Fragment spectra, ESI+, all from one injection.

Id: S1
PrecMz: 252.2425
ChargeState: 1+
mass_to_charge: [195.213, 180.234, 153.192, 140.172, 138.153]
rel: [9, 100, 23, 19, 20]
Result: Ion formula C15H30N3+; adduct and structure open. A better scan would help confirm this. Some main peaks are unassigned, so the spectrum may be mixed. Retention 4932 s.

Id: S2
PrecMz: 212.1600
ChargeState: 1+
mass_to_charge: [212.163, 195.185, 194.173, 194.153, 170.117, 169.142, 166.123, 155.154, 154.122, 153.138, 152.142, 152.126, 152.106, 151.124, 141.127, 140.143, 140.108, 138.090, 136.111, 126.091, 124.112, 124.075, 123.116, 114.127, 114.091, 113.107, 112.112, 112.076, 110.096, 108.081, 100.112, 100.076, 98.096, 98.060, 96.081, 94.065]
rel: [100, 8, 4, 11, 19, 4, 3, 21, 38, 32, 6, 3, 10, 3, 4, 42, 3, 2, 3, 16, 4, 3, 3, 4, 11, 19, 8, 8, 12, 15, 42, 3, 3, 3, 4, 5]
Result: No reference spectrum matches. Formula: undetermined. By mass alone: 114.127 C7H16N+, 100.112 C6H14N+. Retention 4937 s.

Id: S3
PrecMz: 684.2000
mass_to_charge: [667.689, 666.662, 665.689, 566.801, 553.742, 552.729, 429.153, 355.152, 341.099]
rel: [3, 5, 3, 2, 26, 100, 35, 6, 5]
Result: Reads as siloxane background ion. A better scan would help confirm this. Retention 4940 s.

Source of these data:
Species: Homo sapiens
Instrument: LTQ Orbitrap Velos
Treatment: mock infection
Time: 0 h
Method: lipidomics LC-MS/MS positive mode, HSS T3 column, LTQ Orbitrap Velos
Material: primary human airway epithelial cells
Project: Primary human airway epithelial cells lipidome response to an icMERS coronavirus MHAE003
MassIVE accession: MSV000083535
